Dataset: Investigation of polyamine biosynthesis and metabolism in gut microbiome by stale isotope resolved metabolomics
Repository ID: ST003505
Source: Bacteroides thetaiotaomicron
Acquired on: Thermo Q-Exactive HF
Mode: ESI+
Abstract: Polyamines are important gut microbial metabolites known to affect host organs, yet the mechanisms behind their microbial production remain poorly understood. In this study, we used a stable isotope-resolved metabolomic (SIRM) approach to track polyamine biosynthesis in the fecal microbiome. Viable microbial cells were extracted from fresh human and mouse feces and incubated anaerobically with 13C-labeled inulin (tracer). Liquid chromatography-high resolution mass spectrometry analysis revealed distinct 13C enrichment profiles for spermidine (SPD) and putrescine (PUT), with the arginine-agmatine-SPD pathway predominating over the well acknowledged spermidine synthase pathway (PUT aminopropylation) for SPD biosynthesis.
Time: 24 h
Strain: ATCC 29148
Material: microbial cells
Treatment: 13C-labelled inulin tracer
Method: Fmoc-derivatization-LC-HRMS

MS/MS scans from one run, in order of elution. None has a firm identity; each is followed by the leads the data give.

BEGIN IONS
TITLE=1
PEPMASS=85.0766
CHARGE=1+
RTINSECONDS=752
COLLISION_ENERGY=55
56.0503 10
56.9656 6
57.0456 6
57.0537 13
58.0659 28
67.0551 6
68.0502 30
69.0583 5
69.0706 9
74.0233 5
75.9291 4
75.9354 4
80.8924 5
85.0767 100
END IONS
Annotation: Precursor loses NH3 to 68.0502, HCN to 58.0659, C2H4 to 57.0456. No formula scored well. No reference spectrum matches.

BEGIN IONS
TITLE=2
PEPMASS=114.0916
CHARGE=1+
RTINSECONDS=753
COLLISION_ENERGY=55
55.0551 6 C4H7+ (loss of C2H5NO)
67.0550 2 C5H7+ (loss of CH5NO)
68.0503 2 C4H6N+ (loss of C2H6O)
69.0707 12 C5H9+ (loss of CH3NO)
70.0659 3 C4H8N+ (loss of C2H4O)
71.0863 2 C5H11+ (loss of HNCO)
72.0816 7 C4H10N+ (loss of C2H2O)
72.9379 30
79.0549 18 C6H7+ (loss of H2O + NH3)
86.0605 1 C4H8NO+ (loss of C2H4)
86.0972 2 C5H12N+ (loss of CO)
90.9483 14
91.0581 2
96.0813 12 C6H10N+ (loss of H2O)
97.0653 3 C6H9O+ (loss of NH3)
98.0606 7 C5H8NO+ (loss of CH4)
108.9587 2
114.0917 100 C6H12NO+ precursor
END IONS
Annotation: Likely formula C6H11NO ([M+H]+, ion C6H12NO+). Confidence 0.76.
Candidates, with the chance of each: 0.12 Caprolactam, OC1=NCCCCC1 as [M+H]+; 0.04 Aminocaproic acid, NCCCCCC(=O)O as [M+H-H2O]+; 0.04 Leucine, CC(C)CC(N)C(=O)O as [M+H-H2O]+; 0.03 3-iminohexan-2-one, CCCC(=N)C(C)=O as [M+H]+; 0.77 none of these

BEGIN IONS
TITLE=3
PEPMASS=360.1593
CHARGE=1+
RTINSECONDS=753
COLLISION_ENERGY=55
55.0550 12 C4H7+
57.0708 18 C4H9+
67.0551 15 C5H7+
68.9979 12 C3HO2+
69.0706 16 C5H9+
81.0705 20 C6H9+
83.0861 12 C6H11+
87.0082 9 C3H3O3+
93.0705 15 C7H9+
95.0863 12 C7H11+
107.0859 10 C8H11+
121.0651 10 C8H9O+
121.1016 11 C9H13+
122.1049 10
129.0185 100
139.0027 16
179.0857 28 C14H11+
304.8753 8
END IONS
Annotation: Tentative composition C23H22NO3+. This spectrum alone may not be enough to confirm it. Confidence 0.81.

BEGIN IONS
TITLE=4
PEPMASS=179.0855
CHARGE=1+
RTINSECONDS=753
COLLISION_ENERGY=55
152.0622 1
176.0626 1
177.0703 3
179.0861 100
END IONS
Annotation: The ion is C14H11+.

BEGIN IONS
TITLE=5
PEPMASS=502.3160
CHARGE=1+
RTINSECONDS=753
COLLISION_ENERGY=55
57.0707 5 C4H9+
67.0551 4 C5H7+
81.0705 6 C6H9+
85.0654 5 C5H9O+
91.0548 17 C7H7+
105.0703 4 C8H9+
111.0810 4 C7H11O+
127.0758 5 C7H11O2+
133.1015 26 C10H13+
149.0962 9 C10H13O+
178.0780 49 C14H10+•
179.0858 100 C14H11+
180.0891 8
203.0704 6 C12H11O3+
304.8720 5
END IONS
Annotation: [M+NH4]+ of C29H40O6; best candidate, uncertain: CCCc1ccc(C2OC(C(O)CO)C3OC(c4ccc(CCC)cc4)OC(CCC)C3O2)cc1. Confidence 0.60.
Candidates for C29H40O6 [M+NH4]+, with the chance of each: 0.60 CCCc1ccc(C2OC(C(O)CO)C3OC(c4ccc(CCC)cc4)OC(CCC)C3O2)cc1; 0.40 none of these

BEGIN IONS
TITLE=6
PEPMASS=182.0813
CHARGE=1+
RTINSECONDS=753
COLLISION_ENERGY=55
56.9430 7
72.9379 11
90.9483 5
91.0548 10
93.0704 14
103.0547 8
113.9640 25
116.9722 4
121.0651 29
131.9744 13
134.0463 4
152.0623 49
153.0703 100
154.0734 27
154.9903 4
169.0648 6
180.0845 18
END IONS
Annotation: The ion is C9H12NO3+. Some main peaks are unassigned, so the spectrum may be mixed.

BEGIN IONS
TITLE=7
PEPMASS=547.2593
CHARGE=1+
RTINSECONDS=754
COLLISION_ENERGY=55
69.0706 5 C5H9+
86.0971 11 C5H12N+
178.0779 41 C14H10+•
179.0857 100 C14H11+
180.0890 7
END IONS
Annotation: Tentative composition C35H35N2O4+. Confidence 0.87.

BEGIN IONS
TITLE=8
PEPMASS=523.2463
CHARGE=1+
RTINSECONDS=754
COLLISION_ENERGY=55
55.0551 25 C4H7+
57.0708 100 C4H9+
65.9017 14
65.9349 16
67.0550 49 C5H7+
69.0707 32 C5H9+
71.0863 53 C5H11+
81.0704 73 C6H9+
83.0862 26 C6H11+
85.1020 17 C6H13+
95.0860 98 C7H11+
109.1016 19 C8H13+
160.8552 13
178.0776 35 C14H10+•
179.0861 55 C14H11+
204.0973 44
304.8626 25
304.8817 21
END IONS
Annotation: [M+K]+ of C29H40O6; best candidate, uncertain: CCCc1ccc(C2OC(C(O)CO)C3OC(c4ccc(CCC)cc4)OC(CCC)C3O2)cc1. Another ion of the same compound would help confirm this. Confidence 0.56.

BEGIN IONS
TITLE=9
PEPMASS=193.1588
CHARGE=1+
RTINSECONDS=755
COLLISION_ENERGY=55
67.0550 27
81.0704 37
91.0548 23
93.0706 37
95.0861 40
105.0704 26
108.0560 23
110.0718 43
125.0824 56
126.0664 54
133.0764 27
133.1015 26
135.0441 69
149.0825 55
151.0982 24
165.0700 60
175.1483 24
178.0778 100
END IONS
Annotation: Likely formula C13H20O ([M+H]+, ion C13H21O+). Some main peaks are unassigned, so the spectrum may be mixed.

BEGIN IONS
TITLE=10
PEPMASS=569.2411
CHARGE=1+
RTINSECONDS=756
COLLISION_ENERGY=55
81.0707 12 C6H9+
96.0926 12
102.0922 31 C5H12NO+
159.9788 10
178.0779 61 C14H10+•
179.0861 100 C14H11+
205.1617 32
230.2085 11
240.9842 16
254.9634 10
276.1266 13 C18H16N2O+•
304.8662 20
304.8847 15
311.2954 19
387.4008 13
456.8362 10
480.7748 11
486.2513 10
END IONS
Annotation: Likely formula C35H34N2O4 ([M+Na]+, ion C35H34N2NaO4+). Another ion of the same compound would help confirm this. Confidence 0.81.

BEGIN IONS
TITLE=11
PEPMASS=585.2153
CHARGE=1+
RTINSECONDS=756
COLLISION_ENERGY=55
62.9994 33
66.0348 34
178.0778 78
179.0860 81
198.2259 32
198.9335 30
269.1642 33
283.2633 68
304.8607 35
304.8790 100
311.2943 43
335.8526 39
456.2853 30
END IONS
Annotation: Tentative composition C35H34KN2O4+. Another ion of the same compound would help confirm this. Some main peaks are unassigned, so the spectrum may be mixed.

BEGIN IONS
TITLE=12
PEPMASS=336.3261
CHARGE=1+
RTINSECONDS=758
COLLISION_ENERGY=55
55.0551 81 C4H7+
57.0707 33 C4H9+
67.0550 75 C5H7+
69.0706 79 C5H9+
79.0550 29 C6H7+
81.0706 99 C6H9+
83.0862 62 C6H11+
91.0549 22 C7H7+
93.0704 27 C7H9+
95.0861 100 C7H11+
97.1017 27 C7H13+
105.0703 24 C8H9+
107.0861 24 C8H11+
109.1016 39 C8H13+
121.1015 22 C9H13+
135.1171 16 C10H15+
178.0777 24
179.0857 35
END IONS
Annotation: Tentatively the lipid FA 22:2 amide (C22H41NO, [M+H]+). Confidence 0.89.

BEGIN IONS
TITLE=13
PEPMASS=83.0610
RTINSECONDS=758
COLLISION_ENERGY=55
56.0503 100 C3H6N+ (loss of HCN)
83.0611 98 C4H7N2+ precursor
END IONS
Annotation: Likely formula C4H6N2 ([M+H]+, ion C4H7N2+). Confidence 0.83.
Candidates for C4H6N2 [M+H]+, with the chance of each: 0.29 Fomepizole, Cc1cn[nH]c1; 0.08 4-methylimidazole, Cc1cnc[nH]1; 0.08 1-Methylimidazole, Cn1ccnc1; 0.04 2-Methylimidazole, Cc1ncc[nH]1; 0.51 none of these

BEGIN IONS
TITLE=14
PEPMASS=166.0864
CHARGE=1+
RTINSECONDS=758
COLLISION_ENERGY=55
57.9356 4
67.0550 5 C5H7+ (loss of C4H5NO2)
79.0550 10 C6H7+ (loss of C3H5NO2)
83.0610 4
84.9603 6
103.0548 13 C8H7+ (loss of CH5NO2)
105.0704 100 C8H9+ (loss of CH3NO2)
115.9645 20
116.9723 35
120.0811 38 C8H10N+ (loss of CH2O2)
124.0872 9
139.9880 5
END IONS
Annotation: Likely formula C9H11NO2 ([M+H]+, ion C9H12NO2+). Confidence 0.78.

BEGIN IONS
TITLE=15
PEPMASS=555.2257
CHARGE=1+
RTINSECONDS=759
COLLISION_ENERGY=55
95.0611 9 C5H7N2+
102.0919 4 C5H12NO+
178.0778 58 C14H10+•
179.0857 100 C14H11+
207.9995 5
283.2640 7
END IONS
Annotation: Likely formula C34H32N2O4 ([M+Na]+, ion C34H32N2NaO4+). Another ion of the same compound would help confirm this. Confidence 0.87.

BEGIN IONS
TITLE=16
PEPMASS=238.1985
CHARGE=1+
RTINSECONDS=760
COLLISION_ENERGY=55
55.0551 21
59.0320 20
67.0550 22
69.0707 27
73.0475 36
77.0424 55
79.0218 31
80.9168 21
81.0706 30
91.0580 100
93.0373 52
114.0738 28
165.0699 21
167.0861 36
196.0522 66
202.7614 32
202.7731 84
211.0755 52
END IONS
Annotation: No formula scored well. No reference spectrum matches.

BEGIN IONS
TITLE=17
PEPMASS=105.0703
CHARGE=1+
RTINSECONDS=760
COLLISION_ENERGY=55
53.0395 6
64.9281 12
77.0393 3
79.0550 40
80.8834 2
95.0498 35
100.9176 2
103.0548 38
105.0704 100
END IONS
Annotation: The ion is C8H9+.

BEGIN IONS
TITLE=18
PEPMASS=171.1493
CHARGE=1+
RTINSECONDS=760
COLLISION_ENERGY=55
55.0551 21 C4H7+
65.9439 5
65.9617 6
69.0706 4 C5H9+
72.0452 100 C3H6NO+ (loss of C6H13N)
83.0863 29 C6H11+ (loss of C3H8N2O)
89.0716 48 C3H9N2O+ (loss of C6H10)
92.0500 15 C6H6N+ (loss of C3H13NO)
93.0579 33 C6H7N+•
94.0611 7
148.9772 5
153.0704 6
171.1492 12 C9H19N2O+ precursor
END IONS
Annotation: Likely formula C9H18N2O ([M+H]+, ion C9H19N2O+). Confidence 0.89.
Candidates for C9H18N2O [M+H]+, with the chance of each: 0.18 3-Cyclohexyl-1,1-dimethylurea, CN(C)C(=O)NC1CCCCC1; 0.82 none of these

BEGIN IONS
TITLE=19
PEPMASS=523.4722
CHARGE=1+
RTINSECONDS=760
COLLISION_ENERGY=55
55.0551 28 C4H7+
57.0707 99 C4H9+
67.0550 56 C5H7+
69.0707 43 C5H9+
71.0862 43 C5H11+
81.0706 78 C6H9+
83.0862 9 C6H11+
85.1019 33 C6H13+
95.0861 100 C7H11+
109.1015 23 C8H13+
123.1169 11 C9H15+
178.0781 17
179.0857 29
183.9682 9
273.8869 10
302.0030 10
304.8795 18
340.6860 9
END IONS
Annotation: Likely formula C33H64O5 ([M+H-H2O]+, ion C33H63O4+). Class: Glycerolipids. Confidence 0.87.

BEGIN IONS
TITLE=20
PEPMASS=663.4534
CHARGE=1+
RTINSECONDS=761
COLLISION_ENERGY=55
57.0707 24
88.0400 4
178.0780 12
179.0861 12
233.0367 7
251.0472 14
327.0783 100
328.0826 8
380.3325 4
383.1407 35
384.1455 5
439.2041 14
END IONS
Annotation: Likely formula C42H63O4P ([M+H]+, ion C42H64O4P+).

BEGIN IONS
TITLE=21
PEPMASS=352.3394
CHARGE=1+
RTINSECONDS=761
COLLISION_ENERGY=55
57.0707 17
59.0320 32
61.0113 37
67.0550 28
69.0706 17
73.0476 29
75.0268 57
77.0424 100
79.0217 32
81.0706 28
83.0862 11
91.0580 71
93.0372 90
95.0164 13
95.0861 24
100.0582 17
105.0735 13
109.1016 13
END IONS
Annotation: Fragments with one fitting formula: 109.1016 C8H13+, 95.0861 C7H11+, 83.0862 C6H11+, 81.0706 C6H9+. No formula scored well. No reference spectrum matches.

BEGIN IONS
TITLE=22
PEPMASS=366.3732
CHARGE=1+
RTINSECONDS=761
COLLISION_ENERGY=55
55.0551 77 C4H7+
57.0707 98 C4H9+
67.0550 42 C5H7+
69.0707 100 C5H9+
71.0863 48 C5H11+
79.0549 27 C6H7+
81.0706 45 C6H9+
83.0862 90 C6H11+
93.0705 43 C7H9+
95.0861 45 C7H11+
97.0654 28 C6H9O+
97.1017 55 C7H13+
107.0861 25 C8H11+
110.0604 29
111.0810 32 C7H11O+
121.1017 26 C9H13+
179.0857 30
304.8764 45
END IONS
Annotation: Likely formula C24H47NO ([M+H]+, ion C24H48NO+). Class: Fatty Acyls. Confidence 0.86.

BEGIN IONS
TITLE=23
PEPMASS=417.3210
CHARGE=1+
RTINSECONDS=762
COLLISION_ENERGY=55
55.0551 77 C4H7+
56.9398 36
67.0550 97 C5H7+
68.8930 51
69.0706 66 C5H9+
79.0549 58 C6H7+
81.0705 58 C6H9+
83.0860 65 C6H11+
91.9394 42
95.0862 86 C7H11+
109.1017 51 C8H13+
121.1014 57 C9H13+
170.1332 44
178.0779 56
179.0860 100
209.9748 54
273.9001 49
341.4099 41
END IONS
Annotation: Likely formula C23H44O6 ([M+H]+, ion C23H45O6+). This scan alone may not settle the call. Confidence 0.81.

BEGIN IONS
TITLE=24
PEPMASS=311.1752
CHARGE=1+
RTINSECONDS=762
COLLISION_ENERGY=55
72.0815 13 C4H10N+
178.0779 37 C14H10+•
179.0858 100 C14H11+
180.0892 5
END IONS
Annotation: Tentatively NCCCCNC(=O)OCC1c2ccccc2-c2ccccc21 or a related isomer (C19H22N2O2, [M+H]+). Class: Fluorenes. Confidence 0.52.
Candidates for C19H22N2O2 [M+H]+, with the chance of each: 0.46 NCCCCNC(=O)OCC1c2ccccc2-c2ccccc21; 0.54 none of these

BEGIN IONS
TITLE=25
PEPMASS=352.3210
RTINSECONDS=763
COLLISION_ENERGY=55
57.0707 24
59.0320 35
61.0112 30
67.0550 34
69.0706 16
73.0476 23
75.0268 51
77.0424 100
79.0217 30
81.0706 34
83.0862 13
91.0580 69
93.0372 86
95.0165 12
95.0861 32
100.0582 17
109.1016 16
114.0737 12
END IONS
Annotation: Tentative composition C22H42NO2+. This scan alone may not settle the call. Some main peaks are unassigned, so the spectrum may be mixed. The spectrum may be mixed.
